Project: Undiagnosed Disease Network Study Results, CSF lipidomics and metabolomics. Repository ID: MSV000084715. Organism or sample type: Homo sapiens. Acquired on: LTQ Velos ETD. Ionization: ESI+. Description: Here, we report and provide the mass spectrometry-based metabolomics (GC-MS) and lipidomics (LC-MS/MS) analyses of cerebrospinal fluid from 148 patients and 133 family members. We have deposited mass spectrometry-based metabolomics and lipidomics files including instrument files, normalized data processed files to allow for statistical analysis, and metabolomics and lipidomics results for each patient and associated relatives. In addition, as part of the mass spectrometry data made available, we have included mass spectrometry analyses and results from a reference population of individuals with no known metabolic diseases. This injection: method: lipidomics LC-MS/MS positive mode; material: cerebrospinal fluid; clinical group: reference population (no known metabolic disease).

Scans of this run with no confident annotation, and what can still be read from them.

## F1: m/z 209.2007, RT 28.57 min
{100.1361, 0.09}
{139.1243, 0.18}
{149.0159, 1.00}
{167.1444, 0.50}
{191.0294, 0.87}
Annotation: Composition C13H25N2+; not identified further. This scan alone may not settle the call. Some main peaks are unassigned, so the spectrum may be mixed.

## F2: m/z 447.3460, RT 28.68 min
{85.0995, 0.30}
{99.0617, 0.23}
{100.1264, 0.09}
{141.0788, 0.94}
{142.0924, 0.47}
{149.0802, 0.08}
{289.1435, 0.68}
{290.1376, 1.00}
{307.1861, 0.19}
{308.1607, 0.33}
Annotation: Tentative composition C28H47O4+. This scan alone may not settle the call. Some main peaks are unassigned, so the spectrum may be mixed.

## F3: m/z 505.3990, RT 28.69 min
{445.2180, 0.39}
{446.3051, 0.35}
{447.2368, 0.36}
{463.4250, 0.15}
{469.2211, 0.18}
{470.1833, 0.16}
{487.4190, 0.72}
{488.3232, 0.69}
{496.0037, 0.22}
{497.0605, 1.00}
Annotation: Tentative composition C30H53N2O4+. This scan alone may not settle the call. Some main peaks are unassigned, so the spectrum may be mixed.

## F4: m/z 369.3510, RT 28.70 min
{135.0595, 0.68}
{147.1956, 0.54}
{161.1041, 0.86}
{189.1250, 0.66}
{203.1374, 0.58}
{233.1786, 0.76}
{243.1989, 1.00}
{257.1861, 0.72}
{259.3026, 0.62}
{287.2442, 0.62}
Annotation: Tentative composition C27H45+. This scan alone may not settle the call. Some main peaks are unassigned, so the spectrum may be mixed.

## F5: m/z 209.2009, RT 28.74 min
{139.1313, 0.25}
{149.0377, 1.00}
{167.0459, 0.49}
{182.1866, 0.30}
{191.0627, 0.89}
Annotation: Composition C13H25N2+; not identified further. This scan alone may not settle the call. Some main peaks are unassigned, so the spectrum may be mixed.

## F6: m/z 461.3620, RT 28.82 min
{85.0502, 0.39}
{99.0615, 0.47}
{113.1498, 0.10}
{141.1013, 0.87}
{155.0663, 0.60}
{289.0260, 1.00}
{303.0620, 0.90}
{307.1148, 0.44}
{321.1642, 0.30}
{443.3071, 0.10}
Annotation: Tentative composition C29H49O4+. This ion alone may not settle the call. Some main peaks are unassigned, so the spectrum may be mixed.

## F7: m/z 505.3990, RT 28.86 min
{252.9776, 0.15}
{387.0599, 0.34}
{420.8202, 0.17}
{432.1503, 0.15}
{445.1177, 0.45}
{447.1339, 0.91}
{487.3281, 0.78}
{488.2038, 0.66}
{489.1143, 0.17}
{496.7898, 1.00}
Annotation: Tentative composition C30H53N2O4+. This scan alone may not settle the call. Some main peaks are unassigned, so the spectrum may be mixed.

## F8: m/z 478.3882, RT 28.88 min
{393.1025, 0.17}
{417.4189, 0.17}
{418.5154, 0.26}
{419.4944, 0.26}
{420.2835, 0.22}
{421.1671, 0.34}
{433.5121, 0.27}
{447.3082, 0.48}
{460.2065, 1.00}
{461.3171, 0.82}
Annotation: Tentative composition C29H52NO4+. This scan alone may not settle the call. Some main peaks are unassigned, so the spectrum may be mixed.

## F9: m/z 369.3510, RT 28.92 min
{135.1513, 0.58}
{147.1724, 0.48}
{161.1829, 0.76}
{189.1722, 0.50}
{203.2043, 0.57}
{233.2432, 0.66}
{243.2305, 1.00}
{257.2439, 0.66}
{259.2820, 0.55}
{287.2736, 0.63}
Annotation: Composition C27H45+; not identified further. This scan alone may not settle the call. Some main peaks are unassigned, so the spectrum may be mixed.

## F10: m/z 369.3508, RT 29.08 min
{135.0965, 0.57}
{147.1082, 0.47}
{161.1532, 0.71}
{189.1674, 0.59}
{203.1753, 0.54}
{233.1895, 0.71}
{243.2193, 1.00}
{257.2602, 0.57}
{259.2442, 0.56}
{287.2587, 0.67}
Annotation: Composition C27H45+; not identified further. This scan alone may not settle the call. Some main peaks are unassigned, so the spectrum may be mixed.

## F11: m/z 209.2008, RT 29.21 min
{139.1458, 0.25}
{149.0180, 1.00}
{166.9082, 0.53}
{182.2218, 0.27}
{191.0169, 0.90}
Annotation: Composition C13H25N2+; not identified further. This scan alone may not settle the call. Some main peaks are unassigned, so the spectrum may be mixed.

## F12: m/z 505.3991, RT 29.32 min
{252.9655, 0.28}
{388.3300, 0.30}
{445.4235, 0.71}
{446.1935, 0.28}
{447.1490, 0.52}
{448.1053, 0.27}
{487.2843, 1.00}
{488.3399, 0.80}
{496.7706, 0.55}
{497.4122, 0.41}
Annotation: Tentative composition C30H53N2O4+. This scan alone may not settle the call. Some main peaks are unassigned, so the spectrum may be mixed.

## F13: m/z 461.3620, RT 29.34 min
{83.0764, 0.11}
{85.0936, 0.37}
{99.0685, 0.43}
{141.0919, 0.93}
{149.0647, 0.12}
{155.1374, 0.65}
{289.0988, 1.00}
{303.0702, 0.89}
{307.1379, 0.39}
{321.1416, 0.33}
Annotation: Tentative composition C29H49O4+. This scan alone may not settle the call. Some main peaks are unassigned, so the spectrum may be mixed.

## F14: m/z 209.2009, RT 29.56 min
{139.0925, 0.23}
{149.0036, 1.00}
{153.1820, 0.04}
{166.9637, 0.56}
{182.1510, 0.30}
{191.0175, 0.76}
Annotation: Composition C13H25N2+; not identified further. This scan alone may not settle the call. Some main peaks are unassigned, so the spectrum may be mixed.

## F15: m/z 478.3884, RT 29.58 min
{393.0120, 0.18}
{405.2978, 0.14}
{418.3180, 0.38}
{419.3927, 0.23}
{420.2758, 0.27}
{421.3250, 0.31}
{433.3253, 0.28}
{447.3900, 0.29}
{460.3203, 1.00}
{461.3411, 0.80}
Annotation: Tentative composition C29H52NO4+. This scan alone may not settle the call. Some main peaks are unassigned, so the spectrum may be mixed.

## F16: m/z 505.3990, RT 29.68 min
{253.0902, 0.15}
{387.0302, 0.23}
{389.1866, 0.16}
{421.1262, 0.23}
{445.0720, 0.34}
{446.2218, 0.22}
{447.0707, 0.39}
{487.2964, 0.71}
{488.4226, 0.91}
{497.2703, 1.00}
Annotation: Tentative composition C30H53N2O4+. This scan alone may not settle the call. Some main peaks are unassigned, so the spectrum may be mixed.

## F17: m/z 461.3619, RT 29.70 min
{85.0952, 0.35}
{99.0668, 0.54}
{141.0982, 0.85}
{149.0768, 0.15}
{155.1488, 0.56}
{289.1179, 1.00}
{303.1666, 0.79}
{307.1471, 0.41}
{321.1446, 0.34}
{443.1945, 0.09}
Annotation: Tentative composition C29H49O4+. This scan alone may not settle the call. Some main peaks are unassigned, so the spectrum may be mixed.

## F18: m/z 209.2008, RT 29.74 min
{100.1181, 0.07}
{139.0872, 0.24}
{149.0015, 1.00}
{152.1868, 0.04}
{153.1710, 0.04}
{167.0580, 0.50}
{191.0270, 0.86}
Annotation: Composition C13H25N2+; not identified further. This scan alone may not settle the call. Some main peaks are unassigned, so the spectrum may be mixed.

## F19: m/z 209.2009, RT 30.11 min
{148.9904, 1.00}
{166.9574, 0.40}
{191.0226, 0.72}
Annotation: Reads as siloxane background ion. This scan alone may not settle the call. Confidence 0.93.

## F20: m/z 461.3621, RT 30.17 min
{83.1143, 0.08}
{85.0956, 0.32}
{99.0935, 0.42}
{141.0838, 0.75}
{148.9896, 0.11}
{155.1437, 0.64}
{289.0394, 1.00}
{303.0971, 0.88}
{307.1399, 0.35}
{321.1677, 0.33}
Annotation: Tentative composition C29H49O4+. This ion alone may not settle the call. Some main peaks are unassigned, so the spectrum may be mixed.

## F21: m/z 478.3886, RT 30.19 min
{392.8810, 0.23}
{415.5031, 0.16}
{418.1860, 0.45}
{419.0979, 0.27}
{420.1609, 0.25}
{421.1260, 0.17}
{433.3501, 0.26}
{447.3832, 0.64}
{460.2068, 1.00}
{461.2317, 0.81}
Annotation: Tentative composition C29H52NO4+. This scan alone may not settle the call. Some main peaks are unassigned, so the spectrum may be mixed.

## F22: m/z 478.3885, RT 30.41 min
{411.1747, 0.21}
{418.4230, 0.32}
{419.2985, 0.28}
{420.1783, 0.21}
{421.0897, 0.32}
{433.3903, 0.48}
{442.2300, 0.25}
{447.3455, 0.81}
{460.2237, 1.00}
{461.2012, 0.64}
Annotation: Tentative composition C29H52NO4+. This scan alone may not settle the call. Some main peaks are unassigned, so the spectrum may be mixed.

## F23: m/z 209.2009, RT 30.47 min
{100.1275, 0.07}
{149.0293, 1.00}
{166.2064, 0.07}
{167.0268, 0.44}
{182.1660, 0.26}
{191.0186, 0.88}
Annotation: Composition C13H25N2+; not identified further. This scan alone may not settle the call. Some main peaks are unassigned, so the spectrum may be mixed.

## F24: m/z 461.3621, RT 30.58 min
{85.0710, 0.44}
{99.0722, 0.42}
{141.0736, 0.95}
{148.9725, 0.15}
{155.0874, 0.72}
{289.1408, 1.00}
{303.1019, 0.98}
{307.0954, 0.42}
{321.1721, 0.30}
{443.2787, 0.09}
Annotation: Tentative composition C29H49O4+. This ion alone may not settle the call. Some main peaks are unassigned, so the spectrum may be mixed.

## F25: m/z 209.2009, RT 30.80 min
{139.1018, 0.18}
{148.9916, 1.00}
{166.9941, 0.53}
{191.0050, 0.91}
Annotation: Composition C13H25N2+; not identified further. This scan alone may not settle the call. Some main peaks are unassigned, so the spectrum may be mixed.

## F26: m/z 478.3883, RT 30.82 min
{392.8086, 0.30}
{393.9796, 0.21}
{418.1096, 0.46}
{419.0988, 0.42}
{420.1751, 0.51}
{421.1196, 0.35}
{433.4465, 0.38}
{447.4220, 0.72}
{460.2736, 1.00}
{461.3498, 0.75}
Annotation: Tentative composition C29H52NO4+. This scan alone may not settle the call. Some main peaks are unassigned, so the spectrum may be mixed.

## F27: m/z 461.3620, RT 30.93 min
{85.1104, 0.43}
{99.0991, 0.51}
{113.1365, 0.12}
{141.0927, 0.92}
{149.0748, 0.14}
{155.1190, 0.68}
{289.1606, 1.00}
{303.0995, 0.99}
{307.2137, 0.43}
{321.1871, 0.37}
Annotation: Tentative composition C29H49O4+. This ion alone may not settle the call. Some main peaks are unassigned, so the spectrum may be mixed.

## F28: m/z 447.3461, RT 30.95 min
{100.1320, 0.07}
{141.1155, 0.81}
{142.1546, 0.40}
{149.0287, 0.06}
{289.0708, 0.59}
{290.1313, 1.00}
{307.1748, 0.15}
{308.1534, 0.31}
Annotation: Tentative composition C28H47O4+. This scan alone may not settle the call. Some main peaks are unassigned, so the spectrum may be mixed.

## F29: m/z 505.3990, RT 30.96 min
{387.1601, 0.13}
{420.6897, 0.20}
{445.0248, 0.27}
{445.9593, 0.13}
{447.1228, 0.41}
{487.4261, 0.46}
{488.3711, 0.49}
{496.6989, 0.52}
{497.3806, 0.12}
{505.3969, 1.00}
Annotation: Tentative composition C30H53N2O4+. This scan alone may not settle the call. Some main peaks are unassigned, so the spectrum may be mixed.

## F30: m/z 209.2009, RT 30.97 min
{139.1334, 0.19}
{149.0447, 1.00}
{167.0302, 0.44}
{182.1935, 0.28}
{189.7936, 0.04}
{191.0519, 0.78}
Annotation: Composition C13H25N2+; not identified further. This scan alone may not settle the call. Some main peaks are unassigned, so the spectrum may be mixed.
